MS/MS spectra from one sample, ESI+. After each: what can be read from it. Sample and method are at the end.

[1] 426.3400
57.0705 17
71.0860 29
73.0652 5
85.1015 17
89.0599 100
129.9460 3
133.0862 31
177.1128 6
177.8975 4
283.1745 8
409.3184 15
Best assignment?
By mass alone: 133.0862 C6H13O3+, 89.0599 C4H9O2+, 85.1015 C6H13+, 71.0860 C5H11+, 57.0705 C4H9+. Commonly read as 133.0862 (polyethylene glycol unit), 89.0599 (polyethylene glycol unit), though other structures fit. tR 5.9 min.

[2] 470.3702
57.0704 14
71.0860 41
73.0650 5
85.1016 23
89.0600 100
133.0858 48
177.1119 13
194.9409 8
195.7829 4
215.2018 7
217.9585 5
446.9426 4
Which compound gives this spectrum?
[M+NH4]+ of C23H48O8; a weak lead is CCCCCCCCCOCCOCCOCCOCCOCCOCCOCCO or something close to it. Class: Organooxygen compounds. tR 5.9 min.
Structure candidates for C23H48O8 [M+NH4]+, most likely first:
CCCCCCCCCOCCOCCOCCOCCOCCOCCOCCO 0.41
CCC(C)CCCCCOCCOCCOCCOCCOCCOCCOCCO (in silico) 0.03
CC(C)CCCCCCOCCOCCOCCOCCOCCOCCOCCO (in silico) 0.03
something else 0.53
Assigned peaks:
215.2018 = C13H27O2+
177.1119 = C8H17O4+
133.0858 = C6H13O3+
89.0600 = C4H9O2+
85.1016 = C6H13+
73.0650 = C4H9O+
71.0860 = C5H11+
57.0704 = C4H9+

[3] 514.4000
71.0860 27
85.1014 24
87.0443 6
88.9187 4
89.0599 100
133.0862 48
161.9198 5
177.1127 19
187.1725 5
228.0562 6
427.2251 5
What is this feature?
By mass alone: 133.0862 C6H13O3+, 89.0599 C4H9O2+, 87.0443 C4H7O2+, 85.1014 C6H13+, 71.0860 C5H11+. Commonly read as 133.0862 (polyethylene glycol unit), 89.0599 (polyethylene glycol unit), though other structures fit. tR 5.9 min.

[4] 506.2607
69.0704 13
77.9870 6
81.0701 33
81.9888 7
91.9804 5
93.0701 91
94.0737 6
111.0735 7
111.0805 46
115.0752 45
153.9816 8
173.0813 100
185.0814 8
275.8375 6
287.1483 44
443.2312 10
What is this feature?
By mass alone: 93.0701 C7H9+, 81.0701 C6H9+, 69.0704 C5H9+. tR 5.9 min.

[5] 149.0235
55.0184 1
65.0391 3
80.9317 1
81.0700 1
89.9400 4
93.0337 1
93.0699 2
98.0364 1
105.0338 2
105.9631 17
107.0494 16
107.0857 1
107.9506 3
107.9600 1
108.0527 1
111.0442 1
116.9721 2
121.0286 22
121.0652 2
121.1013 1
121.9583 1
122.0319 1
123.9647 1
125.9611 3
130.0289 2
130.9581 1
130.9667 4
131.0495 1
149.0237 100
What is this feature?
Composition C8H5O3+; not identified further. tR 5.9 min.

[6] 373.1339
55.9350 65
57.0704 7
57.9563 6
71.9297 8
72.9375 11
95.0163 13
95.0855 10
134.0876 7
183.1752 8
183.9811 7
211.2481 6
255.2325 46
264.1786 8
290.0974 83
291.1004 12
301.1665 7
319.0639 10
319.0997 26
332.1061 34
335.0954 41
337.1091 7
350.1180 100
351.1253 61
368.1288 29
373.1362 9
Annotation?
Probably not a sample metabolite as such: iron adduct ion, FeC16H30N2O2Cl+. tR 6.0 min.

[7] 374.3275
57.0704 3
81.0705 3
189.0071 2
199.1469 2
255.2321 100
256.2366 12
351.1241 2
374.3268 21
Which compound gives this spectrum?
Likely bis(2-hydroxyethyl)-methyl-(2-tetradecanoyloxyethyl)azanium, CCCCCCCCCCCCCC(=O)OCC[N+](C)(CCO)CCO or a close isomer (C21H44NO4, [M]+). tR 6.0 min.
Structure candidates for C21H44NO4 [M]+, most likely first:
bis(2-hydroxyethyl)-methyl-(2-tetradecanoyloxyethyl)azanium, CCCCCCCCCCCCCC(=O)OCC[N+](C)(CCO)CCO 0.73
something else 0.27
Assigned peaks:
374.3268 = C21H44NO4+ precursor
255.2321 = C16H31O2+

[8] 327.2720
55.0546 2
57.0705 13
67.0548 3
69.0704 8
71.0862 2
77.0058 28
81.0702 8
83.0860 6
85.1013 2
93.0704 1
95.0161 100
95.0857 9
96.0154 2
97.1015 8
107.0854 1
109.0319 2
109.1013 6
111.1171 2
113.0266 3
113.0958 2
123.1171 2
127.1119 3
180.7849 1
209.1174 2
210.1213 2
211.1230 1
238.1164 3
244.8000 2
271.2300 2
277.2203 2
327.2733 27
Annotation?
By mass alone: 109.1013 C8H13+, 97.1015 C7H13+, 95.0857 C7H11+, 83.0860 C6H11+, 81.0702 C6H9+, 69.0704 C5H9+, 57.0705 C4H9+. tR 6.0 min.

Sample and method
Source: Mus musculus
MS platform: Q Exactive
Method: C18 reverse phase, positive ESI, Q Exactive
Sex: female
Extract: methanol-water (1:1)
Material: vagina
Dataset: ABX 3D Mouse Plates 17-21
Repository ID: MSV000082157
